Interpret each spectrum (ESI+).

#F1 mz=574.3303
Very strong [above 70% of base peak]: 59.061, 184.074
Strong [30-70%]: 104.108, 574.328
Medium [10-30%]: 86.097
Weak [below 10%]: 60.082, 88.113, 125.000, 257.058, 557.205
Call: Ion formula probably C26H54ClNO8P+. A better scan would help confirm this. Eluted at 149 s.
Assigned peaks: 574.328 C26H54ClNO8P+ precursor; 104.108 C5H14NO+; 88.113 C5H14N+; 86.097 C5H12N+; 60.082 C3H10N+
Candidates for C26H54ClNO8P [M]+, with the chance of each: CCCCCCCCC(O)C(Cl)CCCCCCCC(=O)OC(CO)CO[P+]([O-])(O)OCC[N+](C)(C)C 10%; other 90%

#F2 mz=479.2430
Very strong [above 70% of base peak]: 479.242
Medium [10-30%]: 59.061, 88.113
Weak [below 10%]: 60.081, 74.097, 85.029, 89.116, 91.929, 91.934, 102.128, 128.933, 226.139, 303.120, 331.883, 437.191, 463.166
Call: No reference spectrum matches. No confident formula. Fragments with one fitting formula: 102.128 C6H16N+, 88.113 C5H14N+, 85.029 C4H5O2+, 59.061 C2H7N2+. Possible markers: 85.029 (the acylcarnitine marker). Eluted at 151 s.

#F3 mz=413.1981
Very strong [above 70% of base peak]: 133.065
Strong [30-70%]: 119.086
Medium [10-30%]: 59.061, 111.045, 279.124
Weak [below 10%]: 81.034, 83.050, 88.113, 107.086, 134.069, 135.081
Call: Ion formula probably C24H29O6+. A better scan would help confirm this. Eluted at 151 s.
Assigned peaks: 279.124 C15H19O5+; 135.081 C9H11O+; 133.065 C9H9O+; 119.086 C9H11+; 111.045 C6H7O2+; 107.086 C8H11+

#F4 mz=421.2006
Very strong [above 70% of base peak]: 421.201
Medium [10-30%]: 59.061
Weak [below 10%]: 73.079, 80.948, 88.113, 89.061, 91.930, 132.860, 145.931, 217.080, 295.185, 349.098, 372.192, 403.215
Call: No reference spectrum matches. No confident formula. Fragments with one fitting formula: 89.061 C4H9O2+, 88.113 C5H14N+, 59.061 C2H7N2+. Eluted at 151 s.

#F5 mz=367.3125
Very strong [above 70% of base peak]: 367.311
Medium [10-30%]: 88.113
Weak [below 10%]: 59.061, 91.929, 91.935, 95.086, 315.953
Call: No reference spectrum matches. No confident formula. Fragments with one fitting formula: 95.086 C7H11+, 88.113 C5H14N+, 59.061 C2H7N2+. Eluted at 151 s.

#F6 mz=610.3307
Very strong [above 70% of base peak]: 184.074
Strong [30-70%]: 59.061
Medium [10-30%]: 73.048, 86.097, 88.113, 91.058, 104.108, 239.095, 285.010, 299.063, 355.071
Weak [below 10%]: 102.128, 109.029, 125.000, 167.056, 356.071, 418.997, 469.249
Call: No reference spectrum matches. No confident formula. Fragments with one fitting formula: 104.108 C5H14NO+, 88.113 C5H14N+, 86.097 C5H12N+, 59.061 C2H7N2+. Eluted at 151 s.

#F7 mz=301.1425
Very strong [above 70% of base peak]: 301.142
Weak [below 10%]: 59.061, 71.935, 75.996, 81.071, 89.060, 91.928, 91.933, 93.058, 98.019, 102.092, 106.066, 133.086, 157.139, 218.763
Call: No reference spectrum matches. No confident formula. Fragments with one fitting formula: 106.066 C7H8N+, 89.060 C4H9O2+, 81.071 C6H9+, 59.061 C2H7N2+. Possible markers: 89.060 (polyethylene glycol unit). Eluted at 152 s.

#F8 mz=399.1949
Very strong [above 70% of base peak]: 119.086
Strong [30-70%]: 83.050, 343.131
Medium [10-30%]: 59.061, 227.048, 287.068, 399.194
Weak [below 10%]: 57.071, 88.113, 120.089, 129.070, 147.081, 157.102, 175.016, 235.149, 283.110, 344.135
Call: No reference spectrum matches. No confident formula. Fragments with one fitting formula: 119.086 C9H11+, 88.113 C5H14N+, 59.061 C2H7N2+, 57.071 C4H9+. Eluted at 153 s.

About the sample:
Organism or sample type: Homo sapiens
Mass spectrometer: Q-Exactive
Study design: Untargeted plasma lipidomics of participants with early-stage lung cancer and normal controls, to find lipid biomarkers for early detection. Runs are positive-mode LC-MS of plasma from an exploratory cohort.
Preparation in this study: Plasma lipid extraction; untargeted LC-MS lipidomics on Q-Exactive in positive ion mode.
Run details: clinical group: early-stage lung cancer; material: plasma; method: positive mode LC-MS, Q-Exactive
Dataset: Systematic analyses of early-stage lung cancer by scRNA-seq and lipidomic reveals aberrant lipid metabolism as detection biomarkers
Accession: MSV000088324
